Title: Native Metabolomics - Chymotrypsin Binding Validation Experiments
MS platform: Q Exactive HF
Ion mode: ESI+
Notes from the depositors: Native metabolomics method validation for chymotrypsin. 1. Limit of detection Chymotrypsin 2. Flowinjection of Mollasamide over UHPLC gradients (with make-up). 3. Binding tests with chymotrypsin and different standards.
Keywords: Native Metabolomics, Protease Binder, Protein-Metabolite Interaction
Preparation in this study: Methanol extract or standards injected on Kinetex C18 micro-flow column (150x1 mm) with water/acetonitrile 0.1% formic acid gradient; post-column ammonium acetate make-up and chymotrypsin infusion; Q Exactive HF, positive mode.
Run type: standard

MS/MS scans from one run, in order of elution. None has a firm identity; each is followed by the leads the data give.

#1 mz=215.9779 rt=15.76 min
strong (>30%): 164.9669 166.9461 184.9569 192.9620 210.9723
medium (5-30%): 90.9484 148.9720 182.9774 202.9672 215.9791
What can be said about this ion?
Reads as inorganic or metal-containing ion. (p = 0.80)

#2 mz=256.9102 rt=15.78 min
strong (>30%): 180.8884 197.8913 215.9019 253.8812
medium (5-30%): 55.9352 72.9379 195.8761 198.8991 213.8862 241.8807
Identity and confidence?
Reads as inorganic or metal-containing ion. (p = 0.65)

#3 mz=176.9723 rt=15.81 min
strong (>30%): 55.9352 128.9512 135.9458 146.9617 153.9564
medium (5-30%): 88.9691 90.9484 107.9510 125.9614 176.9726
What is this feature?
Reads as inorganic or metal-containing ion. (p = 0.80)

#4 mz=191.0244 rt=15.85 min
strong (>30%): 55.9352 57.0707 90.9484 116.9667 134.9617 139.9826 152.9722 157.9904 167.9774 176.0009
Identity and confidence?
Reads as inorganic or metal-containing ion. (p = 0.80)

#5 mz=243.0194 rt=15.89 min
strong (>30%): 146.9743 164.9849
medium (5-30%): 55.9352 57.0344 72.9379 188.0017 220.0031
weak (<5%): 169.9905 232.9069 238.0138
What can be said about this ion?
Reads as inorganic or metal-containing ion. (p = 0.80)

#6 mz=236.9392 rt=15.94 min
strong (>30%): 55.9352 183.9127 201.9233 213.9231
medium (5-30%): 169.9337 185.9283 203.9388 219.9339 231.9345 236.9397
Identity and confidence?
Reads as inorganic or metal-containing ion. (p = 0.80)

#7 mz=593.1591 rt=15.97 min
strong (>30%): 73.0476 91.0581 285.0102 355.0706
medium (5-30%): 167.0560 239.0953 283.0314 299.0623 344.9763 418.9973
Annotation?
Reads as siloxane background ion. (p = 0.95)

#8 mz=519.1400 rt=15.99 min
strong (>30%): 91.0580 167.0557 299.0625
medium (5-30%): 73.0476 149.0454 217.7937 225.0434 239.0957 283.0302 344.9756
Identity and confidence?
Reads as siloxane background ion. (p = 0.95)

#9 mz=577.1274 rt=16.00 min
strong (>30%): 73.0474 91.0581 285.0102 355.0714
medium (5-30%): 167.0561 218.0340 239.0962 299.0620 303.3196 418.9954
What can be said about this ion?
Reads as siloxane background ion. (p = 0.95)

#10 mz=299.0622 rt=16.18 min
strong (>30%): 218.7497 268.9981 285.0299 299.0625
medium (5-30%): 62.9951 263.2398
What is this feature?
Best ion formula, uncertain: C12H16N2O3PS+. Much of the strong signal is not assigned to this ion.

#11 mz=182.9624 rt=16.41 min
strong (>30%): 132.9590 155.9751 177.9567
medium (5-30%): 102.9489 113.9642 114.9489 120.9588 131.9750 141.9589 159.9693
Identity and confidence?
Reads as inorganic or metal-containing ion. (p = 0.80)

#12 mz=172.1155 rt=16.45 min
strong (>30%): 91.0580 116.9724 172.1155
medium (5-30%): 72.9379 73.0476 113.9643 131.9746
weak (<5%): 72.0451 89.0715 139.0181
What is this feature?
No formula scored well. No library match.

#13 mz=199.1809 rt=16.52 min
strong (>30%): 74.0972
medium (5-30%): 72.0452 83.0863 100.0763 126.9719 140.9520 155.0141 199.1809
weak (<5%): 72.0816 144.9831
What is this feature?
Best ion formula, uncertain: C11H23N2O+. The call may need more than this one scan. (p = 0.84).
Peaks:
  72.0452 C3H6NO+ (loss of C8H17N)
  72.0816 C4H10N+ (loss of C7H13NO)
  74.0972 C4H12N+ (loss of C7H11NO)
  83.0863 C6H11+ (loss of C5H12N2O)
  100.0763 C5H10NO+ (loss of C6H13N)
  199.1809 C11H23N2O+ (precursor)
Ranked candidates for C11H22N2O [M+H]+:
  3-cyclohexyl-1,1-diethylurea, CCN(CC)C(=O)NC1CCCCC1: 0.14
  not listed: 0.86

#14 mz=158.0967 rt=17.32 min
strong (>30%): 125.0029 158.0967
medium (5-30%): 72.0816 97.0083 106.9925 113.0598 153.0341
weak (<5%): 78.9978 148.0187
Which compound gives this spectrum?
Best ion formula, uncertain: C11H12N+. May be an in-source fragment. Much of the strong signal is not assigned to this ion.

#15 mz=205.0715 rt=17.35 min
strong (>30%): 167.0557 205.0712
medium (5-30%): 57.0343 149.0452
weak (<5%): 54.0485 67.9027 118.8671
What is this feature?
Reads as siloxane background ion. (p = 0.95)

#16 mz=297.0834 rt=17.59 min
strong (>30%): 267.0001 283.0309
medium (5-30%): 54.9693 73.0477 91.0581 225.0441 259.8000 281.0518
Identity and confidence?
Likely iron adduct ion: FeC10H25O4S+. (p = 0.68)
